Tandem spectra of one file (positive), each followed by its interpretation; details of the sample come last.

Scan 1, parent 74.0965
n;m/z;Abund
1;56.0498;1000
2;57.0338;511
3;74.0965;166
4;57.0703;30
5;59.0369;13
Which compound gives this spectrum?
Ion formula probably C4H12N+. Observed at 0.2 min.

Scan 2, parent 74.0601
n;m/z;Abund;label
1;74.0602;1000;C3H8NO+ (precursor)
2;56.0499;722;C3H6N+ loss of H2O
3;57.0339;295;C3H5O+ loss of NH3
4;71.0293;101;
5;71.5299;41;
6;57.0702;18;
7;62.0243;12;
Annotation?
Ion C3H8NO+, likely [M+H]+ of C3H7NO; structure open. Observed at 0.3 min.
Ranked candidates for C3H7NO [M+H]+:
- Aminoacetone, CC(=O)CN: 0.25
- Propanamide, CCC(N)=O: 0.04
- 3-Aminopropanal, NCCC=O: 0.03
- none of these: 0.68

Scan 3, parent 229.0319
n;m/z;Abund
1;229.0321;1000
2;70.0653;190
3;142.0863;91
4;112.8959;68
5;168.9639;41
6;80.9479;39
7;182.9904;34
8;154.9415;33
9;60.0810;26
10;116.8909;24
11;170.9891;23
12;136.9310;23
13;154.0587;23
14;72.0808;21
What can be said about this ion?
Precursor loses C2H6O to 182.9904. Observed at 0.3 min.

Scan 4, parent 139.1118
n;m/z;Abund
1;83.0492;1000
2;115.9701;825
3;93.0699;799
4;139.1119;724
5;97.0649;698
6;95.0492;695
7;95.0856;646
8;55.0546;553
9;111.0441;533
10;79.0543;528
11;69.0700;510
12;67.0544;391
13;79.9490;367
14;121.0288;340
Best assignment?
Precursor loses C3H6 to 97.0649, C2H6O to 93.0699, C4H8 to 83.0492. Fragments with one fitting formula: 97.0649 C6H9O+, 95.0856 C7H11+, 95.0492 C6H7O+, 93.0699 C7H9+, 83.0492 C5H7O+, 79.0543 C6H7+, 69.0700 C5H9+, 67.0544 C5H7+, 55.0546 C4H7+. Observed at 0.2 min.

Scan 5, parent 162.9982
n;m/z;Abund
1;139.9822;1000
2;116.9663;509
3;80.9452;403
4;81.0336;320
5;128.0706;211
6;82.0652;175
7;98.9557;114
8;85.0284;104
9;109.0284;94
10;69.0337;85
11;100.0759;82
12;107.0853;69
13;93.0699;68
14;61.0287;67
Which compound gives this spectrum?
Reads as inorganic or metal-containing ion. This scan alone may not settle the call. Observed at 0.2 min.

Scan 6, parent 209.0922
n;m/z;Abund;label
1;70.0653;1000;C4H8N+
2;181.0973;794;C9H13N2O2+ loss of CO
3;84.0444;668;C4H6NO+
4;209.0934;488;C10H13N2O3+ (precursor)
5;93.0699;264;C7H9+
6;69.0700;244;C5H9+
7;95.0856;229;C7H11+
8;81.0700;217;C6H9+
9;79.0544;193;C6H7+
10;55.0546;186;C4H7+
11;107.0857;183;C8H11+
12;67.0544;177;C5H7+
13;91.0543;157;C7H7+
14;121.1013;149;C9H13+ loss of CN2O3
What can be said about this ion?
Ion formula probably C10H13N2O3+. Observed at 0.2 min.
Ranked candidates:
- Cyclo(Pro-Glu), O=C(O)CCC1NC(=O)C2CCCN2C1=O as [M+H-H2O]+: 0.39
- 1,7-diazatricyclo[7.3.0.03,7]dodecane-2,6,8-trione, O=C1C2CCC(=O)N2C(=O)C2CCCN12 as [M+H]+: 0.07
- PyroGlu-Pro, O=C1CCC(C(=O)N2CCCC2C(=O)O)N1 as [M+H-H2O]+: 0.04
- none of these: 0.50

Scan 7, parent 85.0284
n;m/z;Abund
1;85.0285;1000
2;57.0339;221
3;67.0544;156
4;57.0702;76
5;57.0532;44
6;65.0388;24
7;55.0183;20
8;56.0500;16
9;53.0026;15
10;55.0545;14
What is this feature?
Ion C4H5O2+, likely [M+H]+ of C4H4O2; structure open. Observed at 0.2 min.

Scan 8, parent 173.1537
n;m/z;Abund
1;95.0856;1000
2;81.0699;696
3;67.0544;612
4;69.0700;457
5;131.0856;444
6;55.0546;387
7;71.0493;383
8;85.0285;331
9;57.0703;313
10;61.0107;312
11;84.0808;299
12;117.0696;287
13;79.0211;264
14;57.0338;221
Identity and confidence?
Fragments with one fitting formula: 71.0493 C4H7O+, 69.0700 C5H9+, 57.0703 C4H9+, 57.0338 C3H5O+, 55.0546 C4H7+. Observed at 0.2 min.

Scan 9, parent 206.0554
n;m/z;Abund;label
1;146.9819;1000;C2H5NaO4P+ loss of C3H9N
2;206.0557;486;C5H14NNaO4P+ (precursor)
3;86.0965;336;C5H12N+
4;71.0731;32;
5;85.0285;32;
6;87.0325;19;
7;60.0809;16;
8;86.0316;11;
Annotation?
[M+Na]+ of C5H14NO4P, probably Phosphocholine, C[N+](C)(C)CCOP(=O)([O-])O. Likely class: Organic phosphoric acids and derivatives. Observed at 0.3 min.
Ranked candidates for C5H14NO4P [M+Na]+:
- Phosphocholine, C[N+](C)(C)CCOP(=O)([O-])O: 0.90
- none of these: 0.10

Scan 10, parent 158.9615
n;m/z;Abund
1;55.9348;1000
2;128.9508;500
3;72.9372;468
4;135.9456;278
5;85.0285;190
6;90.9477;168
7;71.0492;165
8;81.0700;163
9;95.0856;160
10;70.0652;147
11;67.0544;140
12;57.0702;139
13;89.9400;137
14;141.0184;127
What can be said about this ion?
Reads as iron adduct ion (FeC3H5NO3+). Observed at 0.2 min.

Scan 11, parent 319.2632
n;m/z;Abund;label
1;319.2630;1000;C21H35O2+ (precursor)
2;81.0700;748;C6H9+
3;93.0698;654;C7H9+
4;67.0544;604;C5H7+
5;95.0856;563;C7H11+
6;91.0543;482;C7H7+
7;105.0700;449;C8H9+
8;121.1011;427;C9H13+
9;79.0543;412;C6H7+
10;109.1015;399;C8H13+
11;119.0856;337;C9H11+
12;107.0855;334;C8H11+
13;133.1017;281;C10H13+
14;69.0700;272;C5H9+
Annotation?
A weak lead: FA 20:3;O methyl ester, C21H36O3, [M+H-H2O]+. Observed at 0.2 min.

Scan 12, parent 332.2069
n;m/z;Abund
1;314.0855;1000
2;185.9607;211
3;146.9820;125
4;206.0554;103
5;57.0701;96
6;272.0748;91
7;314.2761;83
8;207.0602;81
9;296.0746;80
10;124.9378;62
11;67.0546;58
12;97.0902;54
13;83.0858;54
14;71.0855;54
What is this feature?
Fragments with one fitting formula: 83.0858 C6H11+, 71.0855 C5H11+, 67.0546 C5H7+, 57.0701 C4H9+. Observed at 0.2 min.

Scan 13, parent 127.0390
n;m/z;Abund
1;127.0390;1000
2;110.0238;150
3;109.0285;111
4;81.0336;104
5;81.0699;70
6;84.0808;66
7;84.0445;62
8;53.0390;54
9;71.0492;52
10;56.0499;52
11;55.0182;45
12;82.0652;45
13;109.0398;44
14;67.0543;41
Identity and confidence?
Precursor loses H2O to 109.0285, CH2O2 to 81.0336, C2H2O3 to 53.0390. Fragments with one fitting formula: 109.0285 C6H5O2+, 81.0336 C5H5O+, 71.0492 C4H7O+, 67.0543 C5H7+, 55.0182 C3H3O+, 53.0390 C4H5+. Observed at 0.2 min.

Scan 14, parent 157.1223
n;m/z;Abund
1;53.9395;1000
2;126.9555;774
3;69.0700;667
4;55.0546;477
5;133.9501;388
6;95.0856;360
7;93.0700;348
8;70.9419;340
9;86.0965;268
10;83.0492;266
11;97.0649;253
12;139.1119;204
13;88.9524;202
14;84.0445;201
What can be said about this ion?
Precursor loses H2O to 139.1119. Fragments with one fitting formula: 139.1119 C9H15O+, 97.0649 C6H9O+, 95.0856 C7H11+, 86.0965 C5H12N+, 84.0445 C4H6NO+, 83.0492 C5H7O+, 69.0700 C5H9+, 55.0546 C4H7+. Observed at 0.2 min.

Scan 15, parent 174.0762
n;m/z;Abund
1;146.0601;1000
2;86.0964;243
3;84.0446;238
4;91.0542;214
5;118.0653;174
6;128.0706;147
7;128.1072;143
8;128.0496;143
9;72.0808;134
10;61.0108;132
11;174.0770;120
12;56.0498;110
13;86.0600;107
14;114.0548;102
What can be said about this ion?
Composition C7H12NO4+; not identified further. Observed at 0.2 min.

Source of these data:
Species: Mus musculus
Instrument: Q Exactive
Sample metadata: method: reverse phase C8, positive ESI, Q Exactive Plus, ddMS2; setting: 2.5 cm from anus; health: Chagas disease; time: 89 days post infection; material: large intestine tissue; treatment: Trypanosoma cruzi infection
Data set: Mice GIMap Large-Intestine Positive
